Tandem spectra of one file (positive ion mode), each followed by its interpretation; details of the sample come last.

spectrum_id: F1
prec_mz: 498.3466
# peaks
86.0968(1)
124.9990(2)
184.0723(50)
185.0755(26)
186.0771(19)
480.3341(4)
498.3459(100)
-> Best ion formula, uncertain: C24H51NO7P+. The selected precursor is its M+2 isotope peak. Estimated probability 0.81. tR 1.5 min.

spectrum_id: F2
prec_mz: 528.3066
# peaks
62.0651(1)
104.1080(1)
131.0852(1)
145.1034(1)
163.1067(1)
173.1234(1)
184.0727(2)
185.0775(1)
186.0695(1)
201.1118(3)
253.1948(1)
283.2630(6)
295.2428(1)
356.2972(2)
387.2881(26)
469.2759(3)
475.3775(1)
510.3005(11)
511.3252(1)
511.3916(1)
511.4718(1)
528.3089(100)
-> Best ion formula, uncertain: C27H47NO7P+. Class: Glycerophospholipids. Estimated probability 0.76. tR 1.5 min.
Assigned peaks: 528.3089: precursor; 387.2881: C25H39O3+; 283.2630: C18H35O2+; 253.1948: C19H25+; 201.1118: C10H17O4+; 184.0727: C5H15NO4P+

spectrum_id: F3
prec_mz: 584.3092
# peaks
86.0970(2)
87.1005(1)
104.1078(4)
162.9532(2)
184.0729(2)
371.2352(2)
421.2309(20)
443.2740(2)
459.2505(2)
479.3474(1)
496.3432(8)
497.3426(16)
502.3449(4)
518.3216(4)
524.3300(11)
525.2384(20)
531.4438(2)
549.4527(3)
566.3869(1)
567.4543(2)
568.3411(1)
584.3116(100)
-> Fragments with one fitting formula: 104.1078 C5H14NO+, 86.0970 C5H12N+. Possible markers: 104.1078 (choline). tR 1.6 min.

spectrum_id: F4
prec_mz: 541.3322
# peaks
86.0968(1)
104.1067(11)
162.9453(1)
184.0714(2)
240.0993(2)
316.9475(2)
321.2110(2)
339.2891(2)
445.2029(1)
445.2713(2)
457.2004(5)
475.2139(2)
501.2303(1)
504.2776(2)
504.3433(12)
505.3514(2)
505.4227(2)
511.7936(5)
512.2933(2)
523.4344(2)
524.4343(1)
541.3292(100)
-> Neutral losses: HCl to 505.3514. Fragments with one fitting formula: 104.1067 C5H14NO+, 86.0968 C5H12N+. Possible markers: 104.1067 (choline). tR 1.8 min.

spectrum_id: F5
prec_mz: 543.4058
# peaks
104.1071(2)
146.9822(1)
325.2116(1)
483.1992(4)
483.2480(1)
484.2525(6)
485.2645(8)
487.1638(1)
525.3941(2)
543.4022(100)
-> Neutral losses: H2O to 525.3941. Fragments with one fitting formula: 104.1071 C5H14NO+. Possible markers: 104.1071 (choline). tR 1.9 min.

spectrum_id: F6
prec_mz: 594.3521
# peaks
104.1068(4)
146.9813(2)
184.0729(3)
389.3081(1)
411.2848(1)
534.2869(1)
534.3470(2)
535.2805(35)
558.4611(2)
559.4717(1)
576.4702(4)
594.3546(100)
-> Probably LPC 22:4, C30H54NO7P, as [M+Na]+. Estimated probability 0.88. tR 1.9 min.
Assigned peaks: 594.3546: precursor; 535.2805: C27H45NaO7P+ (loss of C3H9N); 146.9813: C2H5NaO4P+; 104.1068: C5H14NO+

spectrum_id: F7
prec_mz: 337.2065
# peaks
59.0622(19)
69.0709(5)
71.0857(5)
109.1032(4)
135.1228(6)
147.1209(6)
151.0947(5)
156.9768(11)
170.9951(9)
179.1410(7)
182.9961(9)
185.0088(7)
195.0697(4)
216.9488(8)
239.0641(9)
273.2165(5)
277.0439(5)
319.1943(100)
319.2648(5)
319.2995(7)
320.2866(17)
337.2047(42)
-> Neutral losses: H2O to 319.1943. Fragments with one fitting formula: 69.0709 C5H9+. tR 1.9 min.

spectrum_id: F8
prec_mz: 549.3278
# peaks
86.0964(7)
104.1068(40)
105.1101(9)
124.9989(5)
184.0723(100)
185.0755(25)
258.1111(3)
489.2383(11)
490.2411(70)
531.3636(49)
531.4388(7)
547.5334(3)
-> Fragments with one fitting formula: 104.1068 C5H14NO+, 86.0964 C5H12N+. Possible markers: 104.1068 (choline). tR 2.0 min.

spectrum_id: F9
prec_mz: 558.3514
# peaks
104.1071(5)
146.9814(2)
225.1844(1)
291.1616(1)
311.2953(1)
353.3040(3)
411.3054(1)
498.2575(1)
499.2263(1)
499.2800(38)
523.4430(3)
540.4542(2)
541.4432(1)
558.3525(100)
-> Probably LPC 19:1, C27H54NO7P, as [M+Na]+. Estimated probability 0.81. tR 2.2 min.
Assigned peaks: 558.3525: precursor; 499.2800: C24H45NaO7P+ (loss of C3H9N); 146.9814: C2H5NaO4P+; 104.1071: C5H14NO+

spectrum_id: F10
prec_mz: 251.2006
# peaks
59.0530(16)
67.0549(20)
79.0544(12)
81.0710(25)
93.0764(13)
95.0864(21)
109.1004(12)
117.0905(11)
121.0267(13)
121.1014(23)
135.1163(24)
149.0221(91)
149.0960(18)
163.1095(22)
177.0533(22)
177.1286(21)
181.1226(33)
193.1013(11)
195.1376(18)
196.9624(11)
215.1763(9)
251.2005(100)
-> Best ion formula, uncertain: C16H27O2+. This scan alone may not settle the call. tR 2.3 min.

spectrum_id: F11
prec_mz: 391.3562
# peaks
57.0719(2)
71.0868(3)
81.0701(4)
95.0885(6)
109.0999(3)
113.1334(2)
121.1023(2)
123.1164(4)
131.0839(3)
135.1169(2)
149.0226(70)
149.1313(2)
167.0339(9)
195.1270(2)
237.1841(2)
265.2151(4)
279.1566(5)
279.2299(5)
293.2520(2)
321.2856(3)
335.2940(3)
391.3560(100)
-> Fragments with one fitting formula: 123.1164 C9H15+, 81.0701 C6H9+. tR 2.3 min.

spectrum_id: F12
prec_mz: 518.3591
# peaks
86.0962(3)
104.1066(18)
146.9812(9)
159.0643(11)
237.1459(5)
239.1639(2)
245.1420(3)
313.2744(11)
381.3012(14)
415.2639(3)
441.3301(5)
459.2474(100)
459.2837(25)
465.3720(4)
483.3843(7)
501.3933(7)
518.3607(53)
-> Best ion formula, uncertain: C25H54NNaO6P+. tR 2.4 min.

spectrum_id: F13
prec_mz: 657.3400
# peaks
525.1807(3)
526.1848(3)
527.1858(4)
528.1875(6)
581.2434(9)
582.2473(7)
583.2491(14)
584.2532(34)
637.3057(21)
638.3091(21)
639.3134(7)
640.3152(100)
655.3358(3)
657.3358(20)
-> Ranked ion formulas (unconfirmed): C41H45N4O4+ 0.10. tR 2.6 min.

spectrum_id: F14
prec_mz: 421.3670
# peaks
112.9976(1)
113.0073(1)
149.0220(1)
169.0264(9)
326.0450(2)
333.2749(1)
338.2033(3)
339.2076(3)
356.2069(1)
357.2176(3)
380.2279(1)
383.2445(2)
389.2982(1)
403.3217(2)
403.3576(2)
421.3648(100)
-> Best ion formula, uncertain: C27H49O3+. tR 3.2 min.

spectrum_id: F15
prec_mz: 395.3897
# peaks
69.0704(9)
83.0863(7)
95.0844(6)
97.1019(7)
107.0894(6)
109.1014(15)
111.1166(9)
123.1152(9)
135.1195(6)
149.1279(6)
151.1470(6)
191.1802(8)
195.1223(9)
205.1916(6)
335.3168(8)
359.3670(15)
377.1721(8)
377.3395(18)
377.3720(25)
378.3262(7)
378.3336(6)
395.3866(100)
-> Best ion formula, uncertain: C26H51O2+. tR 3.8 min.

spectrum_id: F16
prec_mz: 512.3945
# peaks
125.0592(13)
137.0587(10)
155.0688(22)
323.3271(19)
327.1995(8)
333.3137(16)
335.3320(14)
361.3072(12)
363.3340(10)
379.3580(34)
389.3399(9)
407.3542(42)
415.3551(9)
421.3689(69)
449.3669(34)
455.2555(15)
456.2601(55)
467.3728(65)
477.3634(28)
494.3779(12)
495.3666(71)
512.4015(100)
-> Neutral losses: NH3 to 495.3666, CH3NO to 467.3728. Ranked ion formulas (unconfirmed): C29H54NO6+ 0.87. The first would be C29H50O6 as [M+NH4]+. If C29H54NO6+: fragment formulas: 495.3666 C29H51O6+, 467.3728 C28H51O5+, 421.3689 C27H49O3+, 415.3551 C28H47O2+, 389.3399 C26H45O2+, 379.3580 C25H47O2+, 361.3072 C24H41O2+, 335.3320 C23H43O+, 333.3137 C23H41O+, 155.0688 C8H11O3+, 137.0587 C8H9O2+, 125.0592 C7H9O2+. tR 3.8 min.

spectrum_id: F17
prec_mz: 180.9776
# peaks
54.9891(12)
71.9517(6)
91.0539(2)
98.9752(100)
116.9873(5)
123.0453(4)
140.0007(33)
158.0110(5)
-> Reads as inorganic or metal-containing ion. Estimated probability 0.80. tR 4.0 min.

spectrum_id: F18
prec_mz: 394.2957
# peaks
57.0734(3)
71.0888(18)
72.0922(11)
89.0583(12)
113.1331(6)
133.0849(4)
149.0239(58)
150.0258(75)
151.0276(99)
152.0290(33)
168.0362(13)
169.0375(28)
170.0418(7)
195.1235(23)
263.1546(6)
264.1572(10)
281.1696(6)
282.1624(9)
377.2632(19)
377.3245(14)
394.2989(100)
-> Fragments with one fitting formula: 113.1331 C8H17+, 89.0583 C4H9O2+. tR 4.1 min.

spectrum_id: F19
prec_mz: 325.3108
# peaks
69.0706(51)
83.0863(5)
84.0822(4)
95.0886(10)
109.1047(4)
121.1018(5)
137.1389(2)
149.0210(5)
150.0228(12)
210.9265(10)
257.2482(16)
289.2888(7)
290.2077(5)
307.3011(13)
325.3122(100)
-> Neutral losses: 2 H2O to 289.2888, C5H8 to 257.2482. Ranked ion formulas (unconfirmed): C21H41O2+ 0.92. The first would be C21H40O2 as [M+H]+. If C21H41O2+: main product ions: 289.2888 C21H37+, 257.2482 C16H33O2+, 121.1018 C9H13+, 83.0863 C6H11+, 69.0706 C5H9+. tR 4.2 min.

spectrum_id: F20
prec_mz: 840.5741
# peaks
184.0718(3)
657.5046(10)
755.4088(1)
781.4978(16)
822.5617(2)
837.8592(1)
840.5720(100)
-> Best ion formula, uncertain: C46H83NO10P+. This ion alone may not settle the call. Estimated probability 0.54. tR 4.4 min.
Assigned peaks: 840.5720: precursor; 822.5617: C46H81NO9P+ (loss of H2O); 781.4978: C43H74O10P+ (loss of C3H9N); 184.0718: C5H15NO4P+

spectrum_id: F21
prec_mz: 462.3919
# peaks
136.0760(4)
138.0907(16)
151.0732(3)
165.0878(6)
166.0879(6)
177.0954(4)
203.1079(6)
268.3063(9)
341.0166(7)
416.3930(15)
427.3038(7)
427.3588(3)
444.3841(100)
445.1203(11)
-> Ranked ion formulas (unconfirmed): C29H52NO3+ 0.81. The first would be C29H51NO3 as [M+H]+. If C29H52NO3+: fragment formulas: 444.3841 C29H50NO2+, 138.0907 C8H12NO+. tR 4.7 min.

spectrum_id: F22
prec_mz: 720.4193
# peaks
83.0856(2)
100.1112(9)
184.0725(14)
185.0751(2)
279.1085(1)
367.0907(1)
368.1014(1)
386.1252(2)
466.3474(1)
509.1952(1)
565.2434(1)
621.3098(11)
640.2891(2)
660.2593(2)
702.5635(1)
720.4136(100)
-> Fragments with one fitting formula: 100.1112 C6H14N+, 83.0856 C6H11+. tR 4.7 min.

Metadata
Method: QTOF positive mode
Run type: pooled QC
Project: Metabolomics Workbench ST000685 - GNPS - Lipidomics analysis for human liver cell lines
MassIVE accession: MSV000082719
